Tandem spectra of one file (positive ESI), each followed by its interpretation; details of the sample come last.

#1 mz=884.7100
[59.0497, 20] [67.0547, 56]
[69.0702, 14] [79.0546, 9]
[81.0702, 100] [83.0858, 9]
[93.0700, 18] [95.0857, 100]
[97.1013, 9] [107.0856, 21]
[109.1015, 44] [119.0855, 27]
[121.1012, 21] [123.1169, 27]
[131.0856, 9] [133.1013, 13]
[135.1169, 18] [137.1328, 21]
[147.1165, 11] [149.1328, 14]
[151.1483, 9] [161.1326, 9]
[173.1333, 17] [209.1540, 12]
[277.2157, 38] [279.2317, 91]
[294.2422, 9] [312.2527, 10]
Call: Ion formula probably C53H99KNO6+. This ion alone may not settle the call. Eluted at 6.9 min.
Assigned peaks: 59.0497 C3H7O+; 67.0547 C5H7+; 69.0702 C5H9+; 79.0546 C6H7+; 81.0702 C6H9+; 83.0858 C6H11+; 93.0700 C7H9+; 95.0857 C7H11+; 97.1013 C7H13+; 107.0856 C8H11+; 109.1015 C8H13+; 119.0855 C9H11+; 123.1169 C9H15+; 131.0856 C10H11+; 137.1328 C10H17+; 149.1328 C11H17+; 151.1483 C11H19+; 161.1326 C12H17+; 173.1333 C13H17+; 209.1540 C13H21O2+; 277.2157 C18H29O2+; 279.2317 C18H31O2+; 294.2422 C18H32NO2+; 312.2527 C18H34NO3+

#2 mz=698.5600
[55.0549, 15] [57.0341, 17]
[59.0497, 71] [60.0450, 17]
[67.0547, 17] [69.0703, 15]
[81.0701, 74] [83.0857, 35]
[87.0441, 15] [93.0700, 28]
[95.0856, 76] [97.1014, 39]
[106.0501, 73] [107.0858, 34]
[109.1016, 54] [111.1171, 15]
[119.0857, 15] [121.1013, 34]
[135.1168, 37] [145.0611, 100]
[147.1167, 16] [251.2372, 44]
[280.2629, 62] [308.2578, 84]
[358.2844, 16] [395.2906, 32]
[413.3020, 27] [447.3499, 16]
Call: Fragments with one fitting formula: 119.0857 C9H11+, 111.1171 C8H15+, 109.1016 C8H13+, 107.0858 C8H11+, 106.0501 C3H8NO3+, 97.1014 C7H13+, 95.0856 C7H11+, 93.0700 C7H9+, 87.0441 C4H7O2+, 83.0857 C6H11+, 81.0701 C6H9+, 69.0703 C5H9+, 67.0547 C5H7+, 60.0450 C2H6NO+, 59.0497 C3H7O+, 57.0341 C3H5O+, 55.0549 C4H7+. No formula scored well. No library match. Eluted at 6.9 min.

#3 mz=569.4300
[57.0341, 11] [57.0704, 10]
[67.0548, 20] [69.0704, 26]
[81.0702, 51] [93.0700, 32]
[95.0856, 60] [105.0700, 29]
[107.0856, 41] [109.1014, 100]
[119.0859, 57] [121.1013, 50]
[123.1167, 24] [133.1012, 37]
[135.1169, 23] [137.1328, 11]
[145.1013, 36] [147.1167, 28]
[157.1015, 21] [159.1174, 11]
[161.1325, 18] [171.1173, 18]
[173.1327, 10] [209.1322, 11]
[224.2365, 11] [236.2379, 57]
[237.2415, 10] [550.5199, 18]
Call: Fragments with one fitting formula: 173.1327 C13H17+, 171.1173 C13H15+, 161.1325 C12H17+, 159.1174 C12H15+, 157.1015 C12H13+, 145.1013 C11H13+, 137.1328 C10H17+, 123.1167 C9H15+, 119.0859 C9H11+, 109.1014 C8H13+, 107.0856 C8H11+, 105.0700 C8H9+, 95.0856 C7H11+, 93.0700 C7H9+, 81.0702 C6H9+, 69.0704 C5H9+, 67.0548 C5H7+, 57.0704 C4H9+, 57.0341 C3H5O+. Tentative formulas, best first: C35H57N2O4+, score 0.15. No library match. Eluted at 6.9 min.

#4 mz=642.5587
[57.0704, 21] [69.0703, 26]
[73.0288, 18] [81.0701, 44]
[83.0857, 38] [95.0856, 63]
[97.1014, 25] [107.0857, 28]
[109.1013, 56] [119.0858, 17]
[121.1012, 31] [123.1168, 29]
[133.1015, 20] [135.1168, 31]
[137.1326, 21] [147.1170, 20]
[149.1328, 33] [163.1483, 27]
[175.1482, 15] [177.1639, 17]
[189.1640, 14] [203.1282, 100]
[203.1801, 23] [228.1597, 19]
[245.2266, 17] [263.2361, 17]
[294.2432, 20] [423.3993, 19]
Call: Fragments with one fitting formula: 163.1483 C12H19+, 149.1328 C11H17+, 137.1326 C10H17+, 123.1168 C9H15+, 119.0858 C9H11+, 109.1013 C8H13+, 107.0857 C8H11+, 97.1014 C7H13+, 95.0856 C7H11+, 83.0857 C6H11+, 81.0701 C6H9+, 73.0288 C3H5O2+, 69.0703 C5H9+, 57.0704 C4H9+. Tentative formulas, best first: C38H77NO4P+, score 0.17. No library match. Eluted at 7.0 min.

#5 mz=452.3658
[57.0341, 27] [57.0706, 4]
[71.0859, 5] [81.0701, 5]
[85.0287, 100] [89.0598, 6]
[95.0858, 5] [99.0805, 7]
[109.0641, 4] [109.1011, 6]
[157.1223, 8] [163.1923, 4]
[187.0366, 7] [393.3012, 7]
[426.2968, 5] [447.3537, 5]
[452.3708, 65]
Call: Fragments with one fitting formula: 109.1011 C8H13+, 95.0858 C7H11+, 89.0598 C4H9O2+, 85.0287 C4H5O2+, 71.0859 C5H11+, 57.0341 C3H5O+. No formula scored well. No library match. Eluted at 7.2 min.

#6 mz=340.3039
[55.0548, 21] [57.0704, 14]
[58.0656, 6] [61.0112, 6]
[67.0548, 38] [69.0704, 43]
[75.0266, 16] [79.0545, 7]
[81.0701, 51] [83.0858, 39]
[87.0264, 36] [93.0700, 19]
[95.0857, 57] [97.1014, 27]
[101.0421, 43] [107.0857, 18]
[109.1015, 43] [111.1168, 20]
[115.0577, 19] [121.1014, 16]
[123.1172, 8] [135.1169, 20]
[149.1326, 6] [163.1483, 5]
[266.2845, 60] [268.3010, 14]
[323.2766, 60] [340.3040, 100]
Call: Ion formula probably C21H42NS+. Eluted at 7.2 min.
Assigned peaks: 55.0548 C4H7+; 57.0704 C4H9+; 58.0656 C3H8N+; 61.0112 C2H5S+; 67.0548 C5H7+; 69.0704 C5H9+; 75.0266 C3H7S+; 79.0545 C6H7+; 81.0701 C6H9+; 83.0858 C6H11+; 87.0264 C4H7S+; 93.0700 C7H9+; 95.0857 C7H11+; 97.1014 C7H13+; 101.0421 C5H9S+; 107.0857 C8H11+; 109.1015 C8H13+; 111.1168 C8H15+; 115.0577 C6H11S+; 123.1172 C9H15+; 149.1326 C11H17+; 163.1483 C12H19+; 266.2845 C18H36N+; 268.3010 C18H38N+; 323.2766 C21H39S+; 340.3040 C21H42NS+ (precursor)

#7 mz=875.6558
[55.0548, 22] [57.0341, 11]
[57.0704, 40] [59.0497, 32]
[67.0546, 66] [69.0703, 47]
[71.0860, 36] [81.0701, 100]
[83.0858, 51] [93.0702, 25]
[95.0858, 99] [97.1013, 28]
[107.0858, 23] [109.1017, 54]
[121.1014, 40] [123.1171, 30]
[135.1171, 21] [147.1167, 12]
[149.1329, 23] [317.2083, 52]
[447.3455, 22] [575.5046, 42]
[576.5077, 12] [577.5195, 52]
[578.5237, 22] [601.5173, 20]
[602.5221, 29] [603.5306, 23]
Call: Fragments with one fitting formula: 149.1329 C11H17+, 123.1171 C9H15+, 109.1017 C8H13+, 107.0858 C8H11+, 97.1013 C7H13+, 95.0858 C7H11+, 93.0702 C7H9+, 83.0858 C6H11+, 81.0701 C6H9+, 71.0860 C5H11+, 69.0703 C5H9+, 67.0546 C5H7+, 59.0497 C3H7O+, 57.0704 C4H9+, 57.0341 C3H5O+, 55.0548 C4H7+. No formula scored well. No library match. Eluted at 7.4 min.

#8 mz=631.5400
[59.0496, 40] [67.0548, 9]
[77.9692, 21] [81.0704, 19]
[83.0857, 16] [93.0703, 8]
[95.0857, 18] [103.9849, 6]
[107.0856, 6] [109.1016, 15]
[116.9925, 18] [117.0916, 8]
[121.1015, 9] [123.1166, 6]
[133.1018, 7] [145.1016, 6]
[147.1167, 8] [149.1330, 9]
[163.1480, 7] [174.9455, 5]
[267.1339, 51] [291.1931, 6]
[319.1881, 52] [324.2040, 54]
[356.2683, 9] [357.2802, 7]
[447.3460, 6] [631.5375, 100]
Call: Fragments with one fitting formula: 163.1480 C12H19+, 149.1330 C11H17+, 145.1016 C11H13+, 123.1166 C9H15+, 117.0916 C6H13O2+, 109.1016 C8H13+, 107.0856 C8H11+, 95.0857 C7H11+, 93.0703 C7H9+, 83.0857 C6H11+, 81.0704 C6H9+, 67.0548 C5H7+, 59.0496 C3H7O+. No formula scored well. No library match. Eluted at 7.5 min.

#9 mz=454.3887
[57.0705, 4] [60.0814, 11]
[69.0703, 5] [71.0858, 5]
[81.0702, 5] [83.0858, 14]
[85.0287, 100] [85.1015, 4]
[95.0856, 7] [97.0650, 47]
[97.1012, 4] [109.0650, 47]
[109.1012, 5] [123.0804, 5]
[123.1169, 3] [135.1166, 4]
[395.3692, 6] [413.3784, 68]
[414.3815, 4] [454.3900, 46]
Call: Ion formula probably C27H52NO4+. Eluted at 7.5 min.
Assigned peaks: 57.0705 C4H9+; 60.0814 C3H10N+; 69.0703 C5H9+; 71.0858 C5H11+; 81.0702 C6H9+; 83.0858 C6H11+; 85.0287 C4H5O2+; 85.1015 C6H13+; 95.0856 C7H11+; 97.0650 C6H9O+; 97.1012 C7H13+; 109.0650 C7H9O+; 109.1012 C8H13+; 123.0804 C8H11O+; 454.3900 C27H52NO4+ (precursor)

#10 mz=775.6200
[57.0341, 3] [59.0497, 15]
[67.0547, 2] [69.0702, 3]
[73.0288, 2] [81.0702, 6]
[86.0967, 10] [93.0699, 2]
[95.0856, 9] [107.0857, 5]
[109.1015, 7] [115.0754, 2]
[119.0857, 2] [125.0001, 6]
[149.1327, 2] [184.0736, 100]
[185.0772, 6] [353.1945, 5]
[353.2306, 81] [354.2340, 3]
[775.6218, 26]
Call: Fragments with one fitting formula: 109.1015 C8H13+, 107.0857 C8H11+, 95.0856 C7H11+, 86.0967 C5H12N+, 81.0702 C6H9+, 59.0497 C3H7O+. No formula scored well. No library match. Eluted at 7.7 min.

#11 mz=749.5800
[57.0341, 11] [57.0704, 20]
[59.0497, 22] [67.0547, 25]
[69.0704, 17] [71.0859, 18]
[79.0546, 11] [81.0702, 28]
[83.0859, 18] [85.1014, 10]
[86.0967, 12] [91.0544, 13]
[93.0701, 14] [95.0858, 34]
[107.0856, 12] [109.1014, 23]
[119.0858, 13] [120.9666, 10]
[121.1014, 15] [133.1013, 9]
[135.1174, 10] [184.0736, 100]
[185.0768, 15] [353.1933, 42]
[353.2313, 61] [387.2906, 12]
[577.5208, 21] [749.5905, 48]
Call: Fragments with one fitting formula: 119.0858 C9H11+, 109.1014 C8H13+, 107.0856 C8H11+, 95.0858 C7H11+, 93.0701 C7H9+, 91.0544 C7H7+, 86.0967 C5H12N+, 85.1014 C6H13+, 83.0859 C6H11+, 81.0702 C6H9+, 79.0546 C6H7+, 71.0859 C5H11+, 69.0704 C5H9+, 67.0547 C5H7+, 59.0497 C3H7O+, 57.0704 C4H9+, 57.0341 C3H5O+. Tentative formulas, best first: C40H82N2O8P+, score 0.34. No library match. Eluted at 7.7 min.

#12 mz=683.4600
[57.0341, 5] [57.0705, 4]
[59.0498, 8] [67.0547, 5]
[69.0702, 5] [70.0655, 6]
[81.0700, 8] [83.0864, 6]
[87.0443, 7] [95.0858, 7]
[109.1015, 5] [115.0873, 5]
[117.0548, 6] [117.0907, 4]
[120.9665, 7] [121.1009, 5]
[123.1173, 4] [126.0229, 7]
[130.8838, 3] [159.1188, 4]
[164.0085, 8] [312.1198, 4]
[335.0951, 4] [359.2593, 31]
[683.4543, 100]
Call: Fragments with one fitting formula: 123.1173 C9H15+, 117.0548 C5H9O3+, 115.0873 C5H11N2O+, 109.1015 C8H13+, 95.0858 C7H11+, 87.0443 C4H7O2+, 83.0864 C6H11+, 81.0700 C6H9+, 70.0655 C4H8N+, 69.0702 C5H9+, 67.0547 C5H7+, 59.0498 C3H7O+, 57.0705 C4H9+, 57.0341 C3H5O+. Commonly read as 70.0655 (proline immonium), though other structures fit. No formula scored well. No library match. Eluted at 7.7 min.

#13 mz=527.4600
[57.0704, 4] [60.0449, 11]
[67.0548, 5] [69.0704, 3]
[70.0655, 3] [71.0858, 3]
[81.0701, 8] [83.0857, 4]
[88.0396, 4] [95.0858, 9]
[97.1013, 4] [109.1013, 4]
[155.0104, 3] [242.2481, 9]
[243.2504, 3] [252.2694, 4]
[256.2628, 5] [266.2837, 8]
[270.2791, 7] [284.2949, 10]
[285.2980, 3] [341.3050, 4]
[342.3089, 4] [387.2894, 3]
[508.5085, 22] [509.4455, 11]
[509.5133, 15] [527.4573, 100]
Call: Fragments with one fitting formula: 109.1013 C8H13+, 97.1013 C7H13+, 95.0858 C7H11+, 88.0396 C3H6NO2+, 83.0857 C6H11+, 81.0701 C6H9+, 71.0858 C5H11+, 70.0655 C4H8N+, 69.0704 C5H9+, 67.0548 C5H7+, 60.0449 C2H6NO+, 57.0704 C4H9+. Commonly read as 70.0655 (proline immonium), though other structures fit. No formula scored well. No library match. Eluted at 7.7 min.

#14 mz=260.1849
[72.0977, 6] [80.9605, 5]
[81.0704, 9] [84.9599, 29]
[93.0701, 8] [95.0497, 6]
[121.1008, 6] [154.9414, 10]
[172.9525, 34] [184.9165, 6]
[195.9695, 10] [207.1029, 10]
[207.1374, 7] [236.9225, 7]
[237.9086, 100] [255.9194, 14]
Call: Fragments with one fitting formula: 81.0704 C6H9+. No formula scored well. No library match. Eluted at 8.2 min.

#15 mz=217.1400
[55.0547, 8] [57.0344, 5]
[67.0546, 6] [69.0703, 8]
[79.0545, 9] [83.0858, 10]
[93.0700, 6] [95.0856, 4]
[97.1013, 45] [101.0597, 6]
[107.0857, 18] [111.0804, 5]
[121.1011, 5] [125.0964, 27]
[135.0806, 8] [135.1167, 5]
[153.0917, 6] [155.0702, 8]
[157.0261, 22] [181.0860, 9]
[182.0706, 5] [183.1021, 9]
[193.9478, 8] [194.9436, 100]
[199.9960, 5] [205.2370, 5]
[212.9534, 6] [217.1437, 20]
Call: No formula scored well. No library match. Eluted at 8.5 min.

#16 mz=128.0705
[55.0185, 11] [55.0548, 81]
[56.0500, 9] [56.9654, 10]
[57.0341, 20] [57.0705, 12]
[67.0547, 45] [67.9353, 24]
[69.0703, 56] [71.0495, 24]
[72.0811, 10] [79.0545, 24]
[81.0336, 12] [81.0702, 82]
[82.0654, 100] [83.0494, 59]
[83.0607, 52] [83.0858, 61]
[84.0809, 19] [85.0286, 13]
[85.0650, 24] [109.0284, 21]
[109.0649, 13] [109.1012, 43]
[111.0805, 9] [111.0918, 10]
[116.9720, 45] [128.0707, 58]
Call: C6H10NO2+; most likely C6H9NO2 as [M+H]+. No structure assigned. Eluted at 8.8 min.
Assigned peaks: 55.0185 C3H3O+; 55.0548 C4H7+; 56.0500 C3H6N+; 57.0341 C3H5O+; 57.0705 C4H9+; 67.0547 C5H7+; 69.0703 C5H9+; 71.0495 C4H7O+; 72.0811 C4H10N+; 81.0336 C5H5O+; 82.0654 C5H8N+; 83.0494 C5H7O+; 84.0809 C5H10N+; 85.0286 C4H5O2+; 85.0650 C5H9O+; 128.0707 C6H10NO2+ (precursor)
Ranked candidates: O=C(O)C1=NCCCC1 as [M+H]+, p=0.07; 5-Methylfurfural, Cc1ccc(C=O)o1 as [M+NH4]+, p=0.04; 8-oxa-3-azabicyclo[5.1.0]octan-2-one, O=C1NCCCC2OC12 as [M+H]+, p=0.04; 1-nitrobicyclo[3.1.0]hexane, O=[N+]([O-])C12CCCC1C2 as [M+H]+, p=0.03; something else, p=0.82

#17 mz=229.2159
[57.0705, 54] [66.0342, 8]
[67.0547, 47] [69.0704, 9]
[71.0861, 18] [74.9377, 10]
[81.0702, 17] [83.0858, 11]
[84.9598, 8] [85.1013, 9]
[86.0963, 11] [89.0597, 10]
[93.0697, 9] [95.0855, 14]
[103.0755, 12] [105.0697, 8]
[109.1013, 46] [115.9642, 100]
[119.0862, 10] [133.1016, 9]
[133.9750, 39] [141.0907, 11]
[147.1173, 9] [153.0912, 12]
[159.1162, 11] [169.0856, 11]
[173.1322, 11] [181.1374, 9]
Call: Fragments with one fitting formula: 89.0597 C4H9O2+, 85.1013 C6H13+, 83.0858 C6H11+, 71.0861 C5H11+, 69.0704 C5H9+, 57.0705 C4H9+. No formula scored well. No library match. Eluted at 9.0 min.

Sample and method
Instrument: Q Exactive
Run type: blank
Method: C18 positive ESI, Q Exactive
Dataset: Amerindians UrbanizationGradient
